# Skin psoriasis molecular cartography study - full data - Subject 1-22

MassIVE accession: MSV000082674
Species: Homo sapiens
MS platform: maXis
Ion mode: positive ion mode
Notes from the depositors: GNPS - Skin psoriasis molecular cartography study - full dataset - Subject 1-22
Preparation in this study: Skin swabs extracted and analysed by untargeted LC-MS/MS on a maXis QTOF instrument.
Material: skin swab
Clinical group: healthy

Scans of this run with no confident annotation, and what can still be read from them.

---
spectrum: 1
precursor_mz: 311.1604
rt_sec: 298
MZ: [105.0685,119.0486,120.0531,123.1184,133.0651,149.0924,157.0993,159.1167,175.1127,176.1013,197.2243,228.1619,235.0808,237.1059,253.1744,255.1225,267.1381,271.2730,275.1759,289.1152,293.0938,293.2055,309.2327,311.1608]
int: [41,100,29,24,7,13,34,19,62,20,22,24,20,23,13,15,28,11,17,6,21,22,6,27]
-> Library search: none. Formula candidates: C15H23N2O5+ (score 0.11, explains 46%). By mass alone: 159.1167 C12H15+.

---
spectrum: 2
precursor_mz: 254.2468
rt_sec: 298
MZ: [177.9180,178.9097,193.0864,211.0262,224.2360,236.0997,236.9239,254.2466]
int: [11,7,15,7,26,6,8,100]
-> Ion formula probably C16H32NO+.

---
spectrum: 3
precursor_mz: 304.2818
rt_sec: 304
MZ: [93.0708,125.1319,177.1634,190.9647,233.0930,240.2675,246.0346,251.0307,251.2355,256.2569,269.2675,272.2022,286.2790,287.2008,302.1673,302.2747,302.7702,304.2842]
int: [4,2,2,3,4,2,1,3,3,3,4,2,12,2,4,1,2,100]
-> Ion formula probably C17H38NO3+. This scan alone may not settle the call.

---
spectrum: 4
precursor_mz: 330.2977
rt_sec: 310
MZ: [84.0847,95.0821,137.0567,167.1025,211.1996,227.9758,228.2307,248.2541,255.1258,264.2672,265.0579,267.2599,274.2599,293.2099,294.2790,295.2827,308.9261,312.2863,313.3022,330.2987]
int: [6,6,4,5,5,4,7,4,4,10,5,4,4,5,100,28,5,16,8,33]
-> The ion is C19H40NO3+. This scan alone may not settle the call. (p = 0.94).
Peaks: 228.2307 C14H30NO+; 264.2672 C18H34N+ (CH6O3 lost); 294.2790 C19H36NO+ (2 H2O lost); 330.2987 C19H40NO3+ precursor

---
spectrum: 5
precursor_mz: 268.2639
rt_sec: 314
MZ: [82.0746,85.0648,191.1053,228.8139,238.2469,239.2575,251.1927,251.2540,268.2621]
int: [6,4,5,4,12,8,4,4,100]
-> Ion formula probably C17H34NO+. This scan alone may not settle the call.

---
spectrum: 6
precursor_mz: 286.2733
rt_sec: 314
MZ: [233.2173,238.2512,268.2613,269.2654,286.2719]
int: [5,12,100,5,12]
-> C17H36NO2+; most likely C17H35NO2 as [M+H]+. No structure assigned. This scan alone may not settle the call. (p = 0.77).
Peaks: 238.2512 C16H32N+ (CH4O2 lost); 268.2613 C17H34NO+ (H2O lost); 286.2719 C17H36NO2+ precursor

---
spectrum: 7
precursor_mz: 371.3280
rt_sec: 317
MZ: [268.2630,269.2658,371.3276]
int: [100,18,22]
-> Ion formula probably C21H43N2O3+. (p = 0.77).
Peaks: 268.2630 C17H34NO+; 371.3276 C21H43N2O3+ precursor

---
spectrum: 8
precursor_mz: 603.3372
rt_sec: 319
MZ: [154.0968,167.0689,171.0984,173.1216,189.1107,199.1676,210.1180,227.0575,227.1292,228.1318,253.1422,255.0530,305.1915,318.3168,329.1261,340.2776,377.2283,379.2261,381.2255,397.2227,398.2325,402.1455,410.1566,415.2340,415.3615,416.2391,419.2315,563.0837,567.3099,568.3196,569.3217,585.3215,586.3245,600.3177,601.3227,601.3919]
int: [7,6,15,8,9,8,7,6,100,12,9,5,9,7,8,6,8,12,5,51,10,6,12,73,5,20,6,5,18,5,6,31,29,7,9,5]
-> Ion formula probably C30H51O12+.
Peaks: 167.0689 C9H11O3+; 189.1107 C9H17O4+; 199.1676 C12H23O2+; 227.1292 C12H19O4+; 253.1422 C14H21O4+; 305.1915 C22H25O+; 381.2255 C21H33O6+; 397.2227 C21H33O7+; 398.2325 C21H34O7+•; 415.2340 C21H35O8+

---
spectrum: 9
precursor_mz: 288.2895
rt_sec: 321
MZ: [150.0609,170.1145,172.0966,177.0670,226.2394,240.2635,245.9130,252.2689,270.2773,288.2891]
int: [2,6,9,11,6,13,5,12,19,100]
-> The ion is C17H38NO2+.

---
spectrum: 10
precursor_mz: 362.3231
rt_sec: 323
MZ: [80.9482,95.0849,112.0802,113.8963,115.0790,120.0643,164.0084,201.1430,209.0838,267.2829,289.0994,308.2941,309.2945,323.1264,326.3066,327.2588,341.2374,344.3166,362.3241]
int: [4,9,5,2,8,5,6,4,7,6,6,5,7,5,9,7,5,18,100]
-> Ion formula probably C20H44NO4+. This scan alone may not settle the call.

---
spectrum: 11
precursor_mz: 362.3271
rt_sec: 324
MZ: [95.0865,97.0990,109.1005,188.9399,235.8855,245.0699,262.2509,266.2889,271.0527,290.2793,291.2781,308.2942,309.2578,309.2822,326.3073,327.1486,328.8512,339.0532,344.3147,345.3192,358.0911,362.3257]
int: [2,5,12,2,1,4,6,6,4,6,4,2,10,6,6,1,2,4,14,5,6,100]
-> Ion formula probably C20H44NO4+.

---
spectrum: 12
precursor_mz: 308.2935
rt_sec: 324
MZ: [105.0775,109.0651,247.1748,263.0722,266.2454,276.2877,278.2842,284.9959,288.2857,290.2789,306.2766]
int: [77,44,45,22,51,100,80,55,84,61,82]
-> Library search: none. Formula: undetermined. Mass differences fit HF to 288.2857, CH2O to 278.2842, C3H6 to 266.2454.

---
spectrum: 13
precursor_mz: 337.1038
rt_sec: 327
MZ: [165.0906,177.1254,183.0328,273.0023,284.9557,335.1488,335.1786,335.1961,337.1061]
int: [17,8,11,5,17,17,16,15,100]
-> Ion formula probably C18H18NaO5+. This ion alone may not settle the call.

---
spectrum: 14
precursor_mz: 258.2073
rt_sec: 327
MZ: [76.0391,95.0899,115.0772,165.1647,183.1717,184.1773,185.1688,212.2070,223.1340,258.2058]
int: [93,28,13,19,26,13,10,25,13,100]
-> The ion is C14H28NO3+. This scan alone may not settle the call.

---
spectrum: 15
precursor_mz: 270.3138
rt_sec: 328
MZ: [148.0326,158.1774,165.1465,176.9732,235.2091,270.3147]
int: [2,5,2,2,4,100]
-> Ion formula probably C18H40N+.

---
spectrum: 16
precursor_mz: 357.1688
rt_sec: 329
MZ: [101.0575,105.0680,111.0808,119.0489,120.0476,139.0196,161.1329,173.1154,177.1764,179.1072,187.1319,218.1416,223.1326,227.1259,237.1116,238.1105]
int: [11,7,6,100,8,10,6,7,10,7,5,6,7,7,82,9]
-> C21H25O5+; most likely C21H24O5 as [M+H]+. No structure assigned. (p = 0.78).
Peaks: 111.0808 C7H11O+; 119.0489 C8H7O+; 161.1329 C12H17+; 179.1072 C11H15O2+; 187.1319 C10H19O3+; 223.1326 C13H19O3+; 227.1259 C12H19O4+; 237.1116 C13H17O4+
